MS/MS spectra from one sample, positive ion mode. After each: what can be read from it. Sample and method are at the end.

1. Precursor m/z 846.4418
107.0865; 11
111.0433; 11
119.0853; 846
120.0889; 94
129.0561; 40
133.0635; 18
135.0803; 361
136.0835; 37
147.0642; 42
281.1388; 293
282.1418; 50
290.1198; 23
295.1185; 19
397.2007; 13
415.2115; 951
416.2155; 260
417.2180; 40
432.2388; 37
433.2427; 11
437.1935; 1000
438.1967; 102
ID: Ion formula probably C48H64NO12+. Another ion of the same compound would help confirm this. Observed at 6.3 min.
Fragment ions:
- 415.2115 = C24H31O6+
- 281.1388 = C15H21O5+
- 147.0642 = C6H11O4+
- 135.0803 = C9H11O+
- 119.0853 = C9H11+

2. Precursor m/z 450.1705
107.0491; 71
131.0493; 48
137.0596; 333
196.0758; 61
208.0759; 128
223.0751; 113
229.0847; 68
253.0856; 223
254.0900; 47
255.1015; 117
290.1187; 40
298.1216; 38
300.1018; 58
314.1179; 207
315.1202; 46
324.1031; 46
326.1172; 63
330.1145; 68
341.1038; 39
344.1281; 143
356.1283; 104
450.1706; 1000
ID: Ion formula probably C29H24NO4+. Observed at 6.0 min.
Fragment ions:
- 450.1706 = C29H24NO4+ precursor
- 356.1283 = C23H18NO3+
- 344.1281 = C22H18NO3+
- 341.1038 = C22H15NO3+•
- 326.1172 = C22H16NO2+
- 314.1179 = C21H16NO2+
- 300.1018 = C20H14NO2+
- 298.1216 = C21H16NO+
- 255.1015 = C16H15O3+
- 253.0856 = C16H13O3+
- 223.0751 = C15H11O2+
- 208.0759 = C14H10NO+
- 196.0758 = C13H10NO+
- 137.0596 = C8H9O2+
- 131.0493 = C9H7O+
- 107.0491 = C7H7O+

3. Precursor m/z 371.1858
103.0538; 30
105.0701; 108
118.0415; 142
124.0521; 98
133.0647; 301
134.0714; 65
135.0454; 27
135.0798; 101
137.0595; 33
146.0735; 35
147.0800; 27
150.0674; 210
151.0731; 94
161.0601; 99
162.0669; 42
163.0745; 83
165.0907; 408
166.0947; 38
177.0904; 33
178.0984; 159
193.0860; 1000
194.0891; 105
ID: [M+H-H2O]+ of C22H28O6; best candidate, uncertain: C=CCc1cc(OC)c(OC(C)C(O)c2ccc(OC)c(OC)c2)c(OC)c1. Observed at 6.7 min.
Structure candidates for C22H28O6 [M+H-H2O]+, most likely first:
- C=CCc1cc(OC)c(OC(C)C(O)c2ccc(OC)c(OC)c2)c(OC)c1, p=56%
- C=CCc1cc(OC)c(OC(C)C(OC)c2ccc(O)c(OC)c2)c(OC)c1, p=11%
- other, p=33%
Fragment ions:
- 193.0860 = C11H13O3+
- 178.0984 = C11H14O2+•
- 165.0907 = C10H13O2+
- 163.0745 = C10H11O2+
- 161.0601 = C10H9O2+
- 150.0674 = C9H10O2+•
- 135.0798 = C9H11O+
- 133.0647 = C9H9O+
- 118.0415 = C8H6O+•
- 105.0701 = C8H9+

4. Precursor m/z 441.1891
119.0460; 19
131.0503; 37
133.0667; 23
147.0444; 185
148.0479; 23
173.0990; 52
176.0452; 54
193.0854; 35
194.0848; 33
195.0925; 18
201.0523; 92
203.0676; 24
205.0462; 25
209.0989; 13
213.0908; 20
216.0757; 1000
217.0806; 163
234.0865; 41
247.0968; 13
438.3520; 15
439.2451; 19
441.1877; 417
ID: [M+Na]+ of C23H30O7; best candidate, uncertain: C=CCc1cc(OC)c(OC(C)C(O)c2cc(OC)c(OC)c(OC)c2)c(OC)c1. Observed at 6.7 min.
Structure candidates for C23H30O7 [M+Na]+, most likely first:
- C=CCc1cc(OC)c(OC(C)C(O)c2cc(OC)c(OC)c(OC)c2)c(OC)c1, p=62%
- other, p=38%
Fragment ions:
- 441.1877 = C23H30NaO7+ precursor
- 216.0757 = C11H13NaO3+•
- 201.0523 = C10H10NaO3+
- 147.0444 = C9H7O2+

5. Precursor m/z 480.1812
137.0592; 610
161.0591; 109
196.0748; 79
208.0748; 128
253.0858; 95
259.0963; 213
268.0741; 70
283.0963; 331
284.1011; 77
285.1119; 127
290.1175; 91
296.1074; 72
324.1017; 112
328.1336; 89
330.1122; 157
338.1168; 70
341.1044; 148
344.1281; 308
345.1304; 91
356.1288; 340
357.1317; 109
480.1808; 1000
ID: Reads as metal adduct ion. Observed at 6.1 min.

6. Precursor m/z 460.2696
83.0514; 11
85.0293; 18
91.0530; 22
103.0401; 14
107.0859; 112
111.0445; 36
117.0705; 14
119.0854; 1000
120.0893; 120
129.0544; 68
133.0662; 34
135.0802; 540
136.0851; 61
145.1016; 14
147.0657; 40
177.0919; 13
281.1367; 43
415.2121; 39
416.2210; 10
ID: Ion formula probably C26H38NO6+. This scan alone may not settle the call. Observed at 6.3 min.
Fragment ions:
- 135.0802 = C9H11O+
- 129.0544 = C6H9O3+
- 119.0854 = C9H11+
- 107.0859 = C8H11+

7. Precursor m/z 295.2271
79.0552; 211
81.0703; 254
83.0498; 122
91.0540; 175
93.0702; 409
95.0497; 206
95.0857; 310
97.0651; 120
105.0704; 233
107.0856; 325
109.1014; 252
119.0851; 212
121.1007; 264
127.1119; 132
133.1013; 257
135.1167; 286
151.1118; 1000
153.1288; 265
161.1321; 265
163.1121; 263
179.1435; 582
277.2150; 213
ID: Ion C18H31O3+, likely [M+H]+ of C18H30O3; structure open. Observed at 7.2 min.
Fragment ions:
- 277.2150 = C18H29O2+
- 179.1435 = C12H19O+
- 163.1121 = C11H15O+
- 161.1321 = C12H17+
- 151.1118 = C10H15O+
- 135.1167 = C10H15+
- 133.1013 = C10H13+
- 127.1119 = C8H15O+
- 121.1007 = C9H13+
- 119.0851 = C9H11+
- 109.1014 = C8H13+
- 107.0856 = C8H11+
- 105.0704 = C8H9+
- 97.0651 = C6H9O+
- 95.0857 = C7H11+
- 95.0497 = C6H7O+
- 93.0702 = C7H9+
- 91.0540 = C7H7+
- 83.0498 = C5H7O+
- 81.0703 = C6H9+

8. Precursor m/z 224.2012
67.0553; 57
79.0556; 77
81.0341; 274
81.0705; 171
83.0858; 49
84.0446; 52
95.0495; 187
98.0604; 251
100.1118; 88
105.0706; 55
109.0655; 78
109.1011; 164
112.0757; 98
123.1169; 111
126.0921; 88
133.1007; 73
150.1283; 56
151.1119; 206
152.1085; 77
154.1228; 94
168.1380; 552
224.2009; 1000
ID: Likely the lipid FA 10:2 amide of isobutylamine (C14H25NO, [M+H]+). Observed at 6.8 min.
Fragment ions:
- 224.2009 = C14H26NO+ precursor
- 168.1380 = C10H18NO+
- 154.1228 = C9H16NO+
- 151.1119 = C10H15O+
- 150.1283 = C10H16N+
- 126.0921 = C7H12NO+
- 123.1169 = C9H15+
- 112.0757 = C6H10NO+
- 109.1011 = C8H13+
- 109.0655 = C7H9O+
- 105.0706 = C8H9+
- 100.1118 = C6H14N+
- 98.0604 = C5H8NO+
- 95.0495 = C6H7O+
- 84.0446 = C4H6NO+
- 83.0858 = C6H11+
- 81.0705 = C6H9+
- 81.0341 = C5H5O+

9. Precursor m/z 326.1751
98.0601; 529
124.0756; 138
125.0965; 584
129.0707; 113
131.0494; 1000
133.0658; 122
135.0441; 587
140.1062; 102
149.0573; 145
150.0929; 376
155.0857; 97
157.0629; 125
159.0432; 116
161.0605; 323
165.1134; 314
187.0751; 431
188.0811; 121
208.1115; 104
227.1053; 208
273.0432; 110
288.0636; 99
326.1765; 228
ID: [M+H]+ of C20H23NO3; best candidate, uncertain: O=C(C=CC=CCCC=Cc1ccc2c(c1)OCO2)N1CCCC1. Observed at 6.6 min.
Structure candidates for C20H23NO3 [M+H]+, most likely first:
- O=C(C=CC=CCCC=Cc1ccc2c(c1)OCO2)N1CCCC1, p=50%
- other, p=50%
Fragment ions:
- 326.1765 = C20H24NO3+ precursor
- 208.1115 = C15H14N+
- 187.0751 = C12H11O2+
- 161.0605 = C10H9O2+
- 159.0432 = C10H7O2+
- 155.0857 = C12H11+
- 140.1062 = C8H14NO+
- 135.0441 = C8H7O2+
- 131.0494 = C9H7O+
- 129.0707 = C10H9+
- 125.0965 = C8H13O+
- 124.0756 = C7H10NO+
- 98.0601 = C5H8NO+

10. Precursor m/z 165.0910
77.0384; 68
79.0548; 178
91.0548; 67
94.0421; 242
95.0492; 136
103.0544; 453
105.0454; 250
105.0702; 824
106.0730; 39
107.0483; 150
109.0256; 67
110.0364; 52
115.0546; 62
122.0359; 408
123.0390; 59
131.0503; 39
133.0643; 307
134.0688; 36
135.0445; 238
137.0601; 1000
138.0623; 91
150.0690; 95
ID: Tentatively Isoeugenol, CC=Cc1ccc(O)c(OC)c1 or a related isomer (C10H12O2, [M+H]+). Likely class: Phenols. Observed at 6.7 min.
Structure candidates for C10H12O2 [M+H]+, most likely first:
- Isoeugenol, CC=Cc1ccc(O)c(OC)c1, p=34%
- 2-methoxy-5-[(E)-prop-1-enyl]phenol, CC=Cc1ccc(OC)c(O)c1, p=7%
- other, p=59%
Fragment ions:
- 137.0601 = C8H9O2+
- 135.0445 = C8H7O2+
- 133.0643 = C9H9O+
- 122.0359 = C7H6O2+•
- 115.0546 = C9H7+
- 107.0483 = C7H7O+
- 105.0702 = C8H9+
- 103.0544 = C8H7+
- 95.0492 = C6H7O+
- 94.0421 = C6H6O+•
- 91.0548 = C7H7+
- 79.0548 = C6H7+
- 77.0384 = C6H5+

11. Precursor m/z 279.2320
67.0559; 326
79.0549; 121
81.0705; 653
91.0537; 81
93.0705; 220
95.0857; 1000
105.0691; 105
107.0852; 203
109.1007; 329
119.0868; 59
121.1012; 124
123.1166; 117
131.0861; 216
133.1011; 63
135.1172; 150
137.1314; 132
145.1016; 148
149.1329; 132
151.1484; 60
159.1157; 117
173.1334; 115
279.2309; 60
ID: Likely the lipid FA 18:3 (C18H30O2, [M+H]+). Observed at 7.1 min.
Fragment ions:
- 279.2309 = C18H31O2+ precursor
- 151.1484 = C11H19+
- 149.1329 = C11H17+
- 145.1016 = C11H13+
- 137.1314 = C10H17+
- 135.1172 = C10H15+
- 133.1011 = C10H13+
- 131.0861 = C10H11+
- 123.1166 = C9H15+
- 121.1012 = C9H13+
- 109.1007 = C8H13+
- 107.0852 = C8H11+
- 105.0691 = C8H9+
- 95.0857 = C7H11+
- 93.0705 = C7H9+
- 91.0537 = C7H7+
- 81.0705 = C6H9+
- 79.0549 = C6H7+

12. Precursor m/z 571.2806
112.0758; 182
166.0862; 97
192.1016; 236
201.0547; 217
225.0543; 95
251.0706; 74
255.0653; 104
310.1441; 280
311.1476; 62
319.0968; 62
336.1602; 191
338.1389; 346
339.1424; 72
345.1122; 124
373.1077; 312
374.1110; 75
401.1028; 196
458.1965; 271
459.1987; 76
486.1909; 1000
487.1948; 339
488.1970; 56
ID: Tentatively O=C(C1C=CC(c2ccc3c(c2)OCO3)C(C=Cc2ccc3c(c2)OCO3)C1C(=O)N1CCCCC1)N1CCCCC1 or a related isomer (C34H38N2O6, [M+H]+). Observed at 7.2 min.
Structure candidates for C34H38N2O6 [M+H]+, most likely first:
- O=C(C1C=CC(c2ccc3c(c2)OCO3)C(C=Cc2ccc3c(c2)OCO3)C1C(=O)N1CCCCC1)N1CCCCC1, p=29%
- O=C(C1C=CC(c2ccc3c(c2)OCO3)C(C(=O)N2CCCCC2)C1C=Cc1ccc2c(c1)OCO2)N1CCCCC1, p=13%
- Pipercyclobutanamide A(rel), O=C(C=CC1C(C=Cc2ccc3c(c2)OCO3)C(C(=O)N2CCCCC2)C1c1ccc2c(c1)OCO2)N1CCCCC1, p=5%
- O=C(C=CC1C(c2ccc3c(c2)OCO3)C=CC(C(=O)N2CCCCC2)C1c1ccc2c(c1)OCO2)N1CCCCC1, p=5%
- O=C(C1C(C=Cc2ccc3c(c2)OCO3)C(C=Cc2ccc3c(c2)OCO3)C1C(=O)N1CCCCC1)N1CCCCC1, p=3%
- other, p=45%
Fragment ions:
- 486.1909 = C29H28NO6+
- 458.1965 = C28H28NO5+
- 401.1028 = C24H17O6+
- 373.1077 = C23H17O5+
- 345.1122 = C22H17O4+
- 338.1389 = C20H20NO4+
- 336.1602 = C21H22NO3+
- 319.0968 = C20H15O4+
- 310.1441 = C19H20NO3+
- 255.0653 = C15H11O4+
- 251.0706 = C16H11O3+
- 225.0543 = C14H9O3+
- 201.0547 = C12H9O3+
- 192.1016 = C11H14NO2+
- 166.0862 = C9H12NO2+
- 112.0758 = C6H10NO+

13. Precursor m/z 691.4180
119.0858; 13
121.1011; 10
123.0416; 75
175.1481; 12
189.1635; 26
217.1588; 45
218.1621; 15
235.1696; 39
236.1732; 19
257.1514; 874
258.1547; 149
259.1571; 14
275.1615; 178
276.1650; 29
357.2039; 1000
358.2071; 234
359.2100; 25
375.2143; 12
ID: Ion formula probably C40H60NaO8+. Likely class: Prenol lipids. Observed at 7.1 min.
Fragment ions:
- 357.2039 = C20H30NaO4+
- 275.1615 = C15H24NaO3+
- 257.1514 = C15H22NaO2+
- 217.1588 = C15H21O+
- 123.0416 = C5H8NaO2+

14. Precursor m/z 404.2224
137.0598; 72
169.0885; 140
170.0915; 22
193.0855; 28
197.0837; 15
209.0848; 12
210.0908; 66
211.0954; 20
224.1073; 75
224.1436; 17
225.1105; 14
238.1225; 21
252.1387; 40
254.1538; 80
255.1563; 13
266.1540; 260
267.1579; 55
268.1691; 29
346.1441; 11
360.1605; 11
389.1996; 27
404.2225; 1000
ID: Ion C26H30NO3+, likely [M+H]+ of C26H29NO3; structure open. Observed at 6.7 min.
Fragment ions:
- 404.2225 = C26H30NO3+ precursor
- 389.1996 = C25H27NO3+•
- 360.1605 = C23H22NO3+
- 346.1441 = C22H20NO3+
- 268.1691 = C18H22NO+
- 266.1540 = C18H20NO+
- 254.1538 = C17H20NO+
- 252.1387 = C17H18NO+
- 238.1225 = C16H16NO+
- 224.1436 = C16H18N+
- 224.1073 = C15H14NO+
- 210.0908 = C14H12NO+
- 193.0855 = C11H13O3+
- 169.0885 = C12H11N+•
- 137.0598 = C8H9O2+

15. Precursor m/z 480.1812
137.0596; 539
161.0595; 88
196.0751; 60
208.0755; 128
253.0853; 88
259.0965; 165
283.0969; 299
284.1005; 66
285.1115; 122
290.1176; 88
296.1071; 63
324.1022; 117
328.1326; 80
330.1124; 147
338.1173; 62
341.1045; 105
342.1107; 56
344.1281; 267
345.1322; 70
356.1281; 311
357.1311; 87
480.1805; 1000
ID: Reads as metal adduct ion. Observed at 6.0 min.

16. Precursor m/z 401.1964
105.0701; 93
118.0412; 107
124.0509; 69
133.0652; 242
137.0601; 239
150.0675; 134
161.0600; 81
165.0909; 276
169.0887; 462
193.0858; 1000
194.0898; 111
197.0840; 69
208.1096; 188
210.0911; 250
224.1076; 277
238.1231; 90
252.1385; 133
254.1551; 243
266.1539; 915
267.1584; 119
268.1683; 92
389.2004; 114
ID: Ion formula C23H29O6+; adduct and structure open. Observed at 6.7 min.

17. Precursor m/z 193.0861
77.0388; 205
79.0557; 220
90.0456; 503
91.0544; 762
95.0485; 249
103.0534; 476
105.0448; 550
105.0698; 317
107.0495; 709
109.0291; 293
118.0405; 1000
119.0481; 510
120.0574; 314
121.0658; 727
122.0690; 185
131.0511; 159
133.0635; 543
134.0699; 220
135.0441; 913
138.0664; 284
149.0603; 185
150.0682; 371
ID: Ion formula C11H13O3+; adduct and structure open. This scan alone may not settle the call. Observed at 6.2 min.
Fragment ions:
- 150.0682 = C9H10O2+•
- 149.0603 = C9H9O2+
- 135.0441 = C8H7O2+
- 120.0574 = C8H8O+•
- 119.0481 = C8H7O+
- 118.0405 = C8H6O+•
- 109.0291 = C6H5O2+
- 107.0495 = C7H7O+
- 105.0698 = C8H9+
- 103.0534 = C8H7+
- 95.0485 = C6H7O+
- 91.0544 = C7H7+
- 90.0456 = C7H6+•
- 77.0388 = C6H5+

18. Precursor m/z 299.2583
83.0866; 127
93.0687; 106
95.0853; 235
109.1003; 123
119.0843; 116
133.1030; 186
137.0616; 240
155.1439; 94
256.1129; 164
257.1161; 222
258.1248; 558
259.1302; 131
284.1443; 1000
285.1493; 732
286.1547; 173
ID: Ion formula probably C18H35O3+. This spectrum alone may not be enough to confirm it. Some main peaks are unassigned, so the spectrum may be mixed. Observed at 6.7 min.

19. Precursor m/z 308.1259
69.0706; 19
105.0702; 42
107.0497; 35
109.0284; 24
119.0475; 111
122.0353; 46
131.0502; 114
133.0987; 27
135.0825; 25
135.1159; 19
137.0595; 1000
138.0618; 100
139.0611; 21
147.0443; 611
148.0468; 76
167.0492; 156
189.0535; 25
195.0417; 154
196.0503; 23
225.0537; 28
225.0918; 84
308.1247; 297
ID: Ion formula probably C17H19NNaO3+. Observed at 6.1 min.
Structure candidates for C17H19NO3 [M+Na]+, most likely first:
- Coclaurine, COc1cc2c(cc1O)C(Cc1ccc(O)cc1)NCC2, p=8%
- Piperine, O=C(C=CC=Cc1ccc2c(c1)OCO2)N1CCCCC1, p=5%
- other, p=87%
Fragment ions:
- 308.1247 = C17H19NNaO3+ precursor
- 225.0918 = C15H13O2+
- 195.0417 = C11H8NaO2+
- 167.0492 = C12H7O+
- 147.0443 = C9H7O2+
- 137.0595 = C8H9O2+
- 119.0475 = C6H8NaO+
- 105.0702 = C8H9+

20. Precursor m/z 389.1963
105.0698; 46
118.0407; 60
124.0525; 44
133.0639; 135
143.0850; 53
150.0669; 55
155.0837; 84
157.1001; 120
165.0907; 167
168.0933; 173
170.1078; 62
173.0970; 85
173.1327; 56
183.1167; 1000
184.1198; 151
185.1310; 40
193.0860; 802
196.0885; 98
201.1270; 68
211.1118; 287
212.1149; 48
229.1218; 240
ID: Ion C22H29O6+, likely [M+H]+ of C22H28O6; structure open. Observed at 6.2 min.
Fragment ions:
- 229.1218 = C15H17O2+
- 211.1118 = C15H15O+
- 201.1270 = C14H17O+
- 193.0860 = C11H13O3+
- 183.1167 = C14H15+
- 173.1327 = C13H17+
- 173.0970 = C12H13O+
- 168.0933 = C13H12+•
- 165.0907 = C10H13O2+
- 143.0850 = C11H11+
- 133.0639 = C9H9O+
- 105.0698 = C8H9+

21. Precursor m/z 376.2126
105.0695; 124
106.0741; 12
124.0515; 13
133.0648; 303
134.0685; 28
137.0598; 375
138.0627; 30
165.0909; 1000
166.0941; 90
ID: [M+NH4]+ of C21H26O5; best candidate, uncertain: C=CCc1cc(OC)c(OC(C)Cc2ccc(O)c(OC)c2)c(OC)c1. Observed at 6.7 min.
Structure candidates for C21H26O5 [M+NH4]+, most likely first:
- C=CCc1cc(OC)c(OC(C)Cc2ccc(O)c(OC)c2)c(OC)c1, p=65%
- other, p=35%
Fragment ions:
- 165.0909 = C10H13O2+
- 137.0598 = C8H9O2+
- 133.0648 = C9H9O+
- 105.0695 = C8H9+

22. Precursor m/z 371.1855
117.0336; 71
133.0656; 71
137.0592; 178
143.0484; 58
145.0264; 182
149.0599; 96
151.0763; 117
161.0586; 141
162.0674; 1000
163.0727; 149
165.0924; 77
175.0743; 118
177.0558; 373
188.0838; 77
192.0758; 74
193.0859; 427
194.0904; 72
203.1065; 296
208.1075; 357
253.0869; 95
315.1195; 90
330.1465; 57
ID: [M+H-H2O]+ of C22H28O6; best candidate, uncertain: C=CCc1cc(OC)c(OC(C)C(O)c2ccc(OC)c(OC)c2)c(OC)c1. This scan alone may not settle the call. Observed at 6.4 min.
Structure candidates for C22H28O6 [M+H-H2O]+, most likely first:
- C=CCc1cc(OC)c(OC(C)C(O)c2ccc(OC)c(OC)c2)c(OC)c1, p=51%
- C=CCc1cc(OC)c(OC(C)C(OC)c2ccc(O)c(OC)c2)c(OC)c1, p=10%
- other, p=39%
Fragment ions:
- 203.1065 = C13H15O2+
- 193.0859 = C11H13O3+
- 175.0743 = C11H11O2+
- 162.0674 = C10H10O2+•
- 149.0599 = C9H9O2+
- 143.0484 = C10H7O+
- 137.0592 = C8H9O2+
- 133.0656 = C9H9O+
- 117.0336 = C8H5O+

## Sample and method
Source given for the study: food metagenome
Instrument: maXis
Material: food
Extract: ethanol-water
Method: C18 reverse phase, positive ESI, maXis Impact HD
Data set: GFOP - Food - Plate1-26;28
